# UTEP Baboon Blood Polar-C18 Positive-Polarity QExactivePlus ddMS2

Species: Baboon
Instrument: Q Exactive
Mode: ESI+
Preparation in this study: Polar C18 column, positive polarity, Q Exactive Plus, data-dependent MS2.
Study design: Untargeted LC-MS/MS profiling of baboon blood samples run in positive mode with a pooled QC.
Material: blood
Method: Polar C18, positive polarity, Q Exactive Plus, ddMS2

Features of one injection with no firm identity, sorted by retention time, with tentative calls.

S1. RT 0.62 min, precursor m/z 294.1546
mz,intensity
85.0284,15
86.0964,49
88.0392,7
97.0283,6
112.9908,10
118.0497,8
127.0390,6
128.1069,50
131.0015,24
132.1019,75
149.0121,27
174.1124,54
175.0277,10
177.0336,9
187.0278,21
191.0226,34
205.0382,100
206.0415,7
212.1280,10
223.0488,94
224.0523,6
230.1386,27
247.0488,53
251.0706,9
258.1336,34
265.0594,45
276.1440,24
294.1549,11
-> Ion formula probably C12H24NO7+.

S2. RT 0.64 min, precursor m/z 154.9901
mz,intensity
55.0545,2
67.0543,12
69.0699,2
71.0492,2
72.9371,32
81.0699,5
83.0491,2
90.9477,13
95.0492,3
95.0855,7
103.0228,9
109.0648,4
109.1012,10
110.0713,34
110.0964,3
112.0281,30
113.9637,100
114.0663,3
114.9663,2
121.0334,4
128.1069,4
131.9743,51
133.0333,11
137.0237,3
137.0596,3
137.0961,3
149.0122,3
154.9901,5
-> Reads as iron adduct ion (FeC4H7N2O+). Estimated probability 0.95.

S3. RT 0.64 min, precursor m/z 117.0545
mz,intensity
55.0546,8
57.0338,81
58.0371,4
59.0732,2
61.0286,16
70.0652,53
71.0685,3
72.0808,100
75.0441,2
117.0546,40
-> Neutral losses: C2H4O2 to 57.0338. Low-mass fragments fit 61.0286 C2H5O2+, 57.0338 C3H5O+, 55.0546 C4H7+.

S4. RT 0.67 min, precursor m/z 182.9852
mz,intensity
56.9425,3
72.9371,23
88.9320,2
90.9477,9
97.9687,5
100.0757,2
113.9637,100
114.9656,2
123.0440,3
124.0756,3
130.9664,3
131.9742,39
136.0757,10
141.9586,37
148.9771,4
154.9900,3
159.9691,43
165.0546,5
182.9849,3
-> Likely inorganic or metal-containing ion. Estimated probability 0.80.

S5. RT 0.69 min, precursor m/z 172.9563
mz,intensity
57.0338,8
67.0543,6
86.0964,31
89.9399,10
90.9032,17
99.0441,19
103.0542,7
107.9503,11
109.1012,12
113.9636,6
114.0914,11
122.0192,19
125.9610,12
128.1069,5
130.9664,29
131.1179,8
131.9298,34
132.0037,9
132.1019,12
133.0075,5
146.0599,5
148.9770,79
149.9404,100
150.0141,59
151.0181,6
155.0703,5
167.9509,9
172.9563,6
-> Likely inorganic or metal-containing ion. Estimated probability 0.80.

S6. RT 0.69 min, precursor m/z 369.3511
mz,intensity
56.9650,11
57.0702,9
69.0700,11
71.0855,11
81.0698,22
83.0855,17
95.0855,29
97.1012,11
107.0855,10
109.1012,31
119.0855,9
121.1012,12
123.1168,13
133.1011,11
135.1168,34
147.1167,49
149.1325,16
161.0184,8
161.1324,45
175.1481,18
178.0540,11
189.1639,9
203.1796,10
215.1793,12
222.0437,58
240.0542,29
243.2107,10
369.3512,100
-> Ion formula C27H45+; adduct and structure open. Estimated probability 1.00.
Possible structures (probability): Cholesterol, CC(C)CCCC(C)C1CCC2C3CC=C4CC(O)CCC4(C)C3CCC12C as [M+H-H2O]+: 0.27 | 5-beta-cholestan-3-beta,6-beta-diol, CC(C)CCCC(C)C1CCC2C3CC(O)C4CC(O)CCC4(C)C3CCC12C as [M+H-2H2O]+: 0.10 | CC(C)CCCC(C)C1CCC2C3CCC4CC(O)CC(O)C4(C)C3CCC12C as [M+H-2H2O]+: 0.08 | 5alpha-Hydroxycholesterol, CC(C)CCCC(C)C1CCC2C3CCC4(O)CC(O)CCC4(C)C3CCC12C as [M+H-2H2O]+: 0.08 | 5alpha-cholestane-5,6beta-diol, CC(C)CCCC(C)C1CCC2C3CC(O)C4(O)CCCCC4(C)C3CCC12C as [M+H-2H2O]+: 0.06 | not listed: 0.41
Peaks: 369.3512 = precursor | 243.2107 = C18H27+ loss of C9H18 | 215.1793 = C16H23+ loss of C11H22 | 203.1796 = C15H23+ loss of C12H22 | 189.1639 = C14H21+ loss of C13H24 | 175.1481 = C13H19+ loss of C14H26 | 161.1324 = C12H17+ | 149.1325 = C11H17+ | 147.1167 = C11H15+ | 135.1168 = C10H15+ | 133.1011 = C10H13+ | 123.1168 = C9H15+ | 121.1012 = C9H13+ | 119.0855 = C9H11+ | 109.1012 = C8H13+ | 107.0855 = C8H11+ | 97.1012 = C7H13+ | 95.0855 = C7H11+ | 83.0855 = C6H11+ | 81.0698 = C6H9+ | 71.0855 = C5H11+ | 69.0700 = C5H9+ | 57.0702 = C4H9+

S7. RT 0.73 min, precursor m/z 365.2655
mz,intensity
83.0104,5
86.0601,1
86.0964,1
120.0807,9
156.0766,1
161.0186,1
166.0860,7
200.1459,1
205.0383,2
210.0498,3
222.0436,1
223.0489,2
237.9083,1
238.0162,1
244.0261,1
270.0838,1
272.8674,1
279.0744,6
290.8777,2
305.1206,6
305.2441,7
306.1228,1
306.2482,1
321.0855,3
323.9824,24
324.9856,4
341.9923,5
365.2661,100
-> Neutral losses: C2H4O2 to 305.2441. Low-mass fragments fit 120.0807 C8H10N+. Often a marker: 120.0807 (phenylalanine immonium); isomers are possible.

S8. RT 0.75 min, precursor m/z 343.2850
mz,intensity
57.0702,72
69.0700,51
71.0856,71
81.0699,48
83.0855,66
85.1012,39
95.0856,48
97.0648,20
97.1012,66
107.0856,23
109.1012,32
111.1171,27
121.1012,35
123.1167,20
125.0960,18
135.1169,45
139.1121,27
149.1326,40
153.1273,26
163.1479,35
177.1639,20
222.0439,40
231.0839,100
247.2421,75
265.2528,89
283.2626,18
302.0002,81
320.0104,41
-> Ion formula C20H39O4+; adduct and structure open. Estimated probability 1.00.
Peaks: 283.2626 = C18H35O2+ loss of C2H4O2 | 265.2528 = C18H33O+ loss of C2H6O3 | 247.2421 = C18H31+ loss of C2H8O4 | 177.1639 = C13H21+ loss of C7H18O4 | 163.1479 = C12H19+ loss of C8H20O4 | 153.1273 = C10H17O+ loss of C10H22O3 | 149.1326 = C11H17+ loss of C9H22O4 | 139.1121 = C9H15O+ | 135.1169 = C10H15+ | 125.0960 = C8H13O+ | 123.1167 = C9H15+ | 121.1012 = C9H13+ | 111.1171 = C8H15+ | 109.1012 = C8H13+ | 107.0856 = C8H11+ | 97.1012 = C7H13+ | 97.0648 = C6H9O+ | 95.0856 = C7H11+ | 85.1012 = C6H13+ | 83.0855 = C6H11+ | 81.0699 = C6H9+ | 71.0856 = C5H11+ | 69.0700 = C5H9+ | 57.0702 = C4H9+

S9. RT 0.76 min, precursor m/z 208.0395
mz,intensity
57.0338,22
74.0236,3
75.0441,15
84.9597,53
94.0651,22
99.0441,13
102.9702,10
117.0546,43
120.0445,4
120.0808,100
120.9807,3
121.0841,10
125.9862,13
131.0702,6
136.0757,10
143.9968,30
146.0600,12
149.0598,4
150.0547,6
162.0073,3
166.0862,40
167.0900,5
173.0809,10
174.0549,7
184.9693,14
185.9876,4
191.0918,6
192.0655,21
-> Low-mass fragments fit 131.0702 C6H11O3+, 117.0546 C5H9O3+, 75.0441 C3H7O2+, 57.0338 C3H5O+.

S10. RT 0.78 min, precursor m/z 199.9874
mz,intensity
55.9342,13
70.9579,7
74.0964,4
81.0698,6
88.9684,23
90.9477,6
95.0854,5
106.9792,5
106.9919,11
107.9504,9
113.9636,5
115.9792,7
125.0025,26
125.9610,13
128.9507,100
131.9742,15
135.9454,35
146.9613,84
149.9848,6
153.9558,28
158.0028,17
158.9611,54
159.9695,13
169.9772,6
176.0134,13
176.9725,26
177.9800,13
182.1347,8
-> Likely inorganic or metal-containing ion. Estimated probability 0.80.

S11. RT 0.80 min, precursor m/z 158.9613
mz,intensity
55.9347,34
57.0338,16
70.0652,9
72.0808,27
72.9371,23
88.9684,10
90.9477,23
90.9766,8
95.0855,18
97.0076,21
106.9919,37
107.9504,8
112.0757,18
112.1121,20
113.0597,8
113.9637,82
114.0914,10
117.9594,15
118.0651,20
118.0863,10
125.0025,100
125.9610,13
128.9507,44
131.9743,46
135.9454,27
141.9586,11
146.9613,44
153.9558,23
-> Likely inorganic or metal-containing ion. Estimated probability 0.80.

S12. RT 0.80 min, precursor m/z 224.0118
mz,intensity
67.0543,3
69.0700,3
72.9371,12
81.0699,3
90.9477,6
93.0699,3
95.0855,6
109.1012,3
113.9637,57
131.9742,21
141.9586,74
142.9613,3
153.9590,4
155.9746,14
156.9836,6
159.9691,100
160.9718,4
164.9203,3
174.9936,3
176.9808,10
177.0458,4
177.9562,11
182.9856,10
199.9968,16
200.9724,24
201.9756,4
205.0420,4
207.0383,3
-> Likely inorganic or metal-containing ion. Estimated probability 0.80.

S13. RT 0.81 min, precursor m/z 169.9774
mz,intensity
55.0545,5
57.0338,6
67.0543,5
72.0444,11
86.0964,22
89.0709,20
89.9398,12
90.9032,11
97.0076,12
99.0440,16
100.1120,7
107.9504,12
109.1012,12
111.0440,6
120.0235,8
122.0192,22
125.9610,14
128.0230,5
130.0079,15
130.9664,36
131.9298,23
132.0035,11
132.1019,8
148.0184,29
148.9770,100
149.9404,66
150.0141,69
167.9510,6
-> Likely inorganic or metal-containing ion. This scan alone may not settle the call. Estimated probability 0.78.

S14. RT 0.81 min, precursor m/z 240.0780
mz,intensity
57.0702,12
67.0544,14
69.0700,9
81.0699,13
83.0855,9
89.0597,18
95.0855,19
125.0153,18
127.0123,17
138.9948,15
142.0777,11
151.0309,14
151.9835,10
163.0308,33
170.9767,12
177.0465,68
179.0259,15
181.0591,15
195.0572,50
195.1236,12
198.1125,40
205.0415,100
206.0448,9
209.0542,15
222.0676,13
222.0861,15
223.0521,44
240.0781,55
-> Ion formula probably C12H15ClNO2+. Estimated probability 0.73.
Possible structures (probability): Hydroxynorketamine, NC1(c2ccccc2Cl)CCCC(O)C1=O as [M+H]+: 0.22 | 3-[(4-chlorophenyl)methylidene]pentane-2,4-dione, CC(=O)C(=Cc1ccc(Cl)cc1)C(C)=O as [M+NH4]+: 0.06 | not listed: 0.72
Peaks: 240.0781 = precursor | 223.0521 = C12H12ClO2+ loss of NH3 | 222.0676 = C12H13ClNO+ loss of H2O | 205.0415 = C12H10ClO+ loss of H2O + NH3 | 195.0572 = C11H12ClO+ loss of CH3NO | 179.0259 = C10H8ClO+ loss of C2H7NO | 177.0465 = C11H10Cl+ loss of CH5NO2 | 163.0308 = C10H8Cl+ loss of C2H7NO2 | 151.0309 = C9H8Cl+ loss of C3H7NO2 | 142.0777 = C11H10+• | 138.9948 = C7H4ClO+ loss of C5H11NO | 125.0153 = C7H6Cl+ loss of C5H9NO2 | 95.0855 = C7H11+ loss of C5H4ClNO2 | 83.0855 = C6H11+ loss of C6H4ClNO2 | 81.0699 = C6H9+ loss of C6H6ClNO2 | 69.0700 = C5H9+ loss of C7H6ClNO2 | 67.0544 = C5H7+ loss of C7H8ClNO2 | 57.0702 = C4H9+ loss of C8H6ClNO2

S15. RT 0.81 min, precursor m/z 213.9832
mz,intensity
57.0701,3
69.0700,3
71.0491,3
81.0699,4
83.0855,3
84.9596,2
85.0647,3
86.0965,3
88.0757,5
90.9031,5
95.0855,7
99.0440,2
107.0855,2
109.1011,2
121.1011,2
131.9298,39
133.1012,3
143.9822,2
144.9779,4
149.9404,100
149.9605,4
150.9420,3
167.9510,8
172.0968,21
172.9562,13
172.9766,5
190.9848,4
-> No annotation.

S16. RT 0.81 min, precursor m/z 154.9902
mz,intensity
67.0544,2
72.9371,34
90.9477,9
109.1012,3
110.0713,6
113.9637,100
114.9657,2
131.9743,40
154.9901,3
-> Likely inorganic or metal-containing ion. Estimated probability 0.80.

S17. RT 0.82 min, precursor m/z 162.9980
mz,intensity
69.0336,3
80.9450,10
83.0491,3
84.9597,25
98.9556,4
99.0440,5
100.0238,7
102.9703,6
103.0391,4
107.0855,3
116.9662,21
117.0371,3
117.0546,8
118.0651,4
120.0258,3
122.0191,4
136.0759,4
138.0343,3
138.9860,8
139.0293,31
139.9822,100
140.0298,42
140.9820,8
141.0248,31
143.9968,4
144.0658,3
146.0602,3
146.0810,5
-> Likely inorganic or metal-containing ion. Estimated probability 0.80.

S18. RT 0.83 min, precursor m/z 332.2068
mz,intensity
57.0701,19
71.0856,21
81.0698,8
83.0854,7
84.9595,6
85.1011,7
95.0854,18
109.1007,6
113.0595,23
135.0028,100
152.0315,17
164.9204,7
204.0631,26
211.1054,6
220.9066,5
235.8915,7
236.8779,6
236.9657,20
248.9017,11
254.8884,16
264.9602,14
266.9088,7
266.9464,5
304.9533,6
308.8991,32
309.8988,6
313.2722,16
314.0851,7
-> Low-mass fragments fit 113.0595 C6H9O2+, 109.1007 C8H13+, 95.0854 C7H11+, 85.1011 C6H13+, 83.0854 C6H11+, 81.0698 C6H9+, 71.0856 C5H11+, 57.0701 C4H9+.

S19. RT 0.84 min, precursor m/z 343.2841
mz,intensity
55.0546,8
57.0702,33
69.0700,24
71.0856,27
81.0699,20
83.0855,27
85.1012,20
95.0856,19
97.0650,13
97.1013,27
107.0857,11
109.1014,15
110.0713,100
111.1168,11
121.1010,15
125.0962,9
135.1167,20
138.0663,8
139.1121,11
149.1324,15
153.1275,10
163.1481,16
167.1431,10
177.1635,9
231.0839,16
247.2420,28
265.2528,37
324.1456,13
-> Ion formula C20H39O4+; adduct and structure open. Estimated probability 1.00.
Peaks: 265.2528 = C18H33O+ loss of C2H6O3 | 247.2420 = C18H31+ loss of C2H8O4 | 177.1635 = C13H21+ loss of C7H18O4 | 167.1431 = C11H19O+ loss of C9H20O3 | 163.1481 = C12H19+ loss of C8H20O4 | 153.1275 = C10H17O+ loss of C10H22O3 | 149.1324 = C11H17+ loss of C9H22O4 | 139.1121 = C9H15O+ | 135.1167 = C10H15+ | 125.0962 = C8H13O+ | 121.1010 = C9H13+ | 111.1168 = C8H15+ | 109.1014 = C8H13+ | 107.0857 = C8H11+ | 97.1013 = C7H13+ | 97.0650 = C6H9O+ | 95.0856 = C7H11+ | 85.1012 = C6H13+ | 83.0855 = C6H11+ | 81.0699 = C6H9+ | 71.0856 = C5H11+ | 69.0700 = C5H9+ | 57.0702 = C4H9+ | 55.0546 = C4H7+
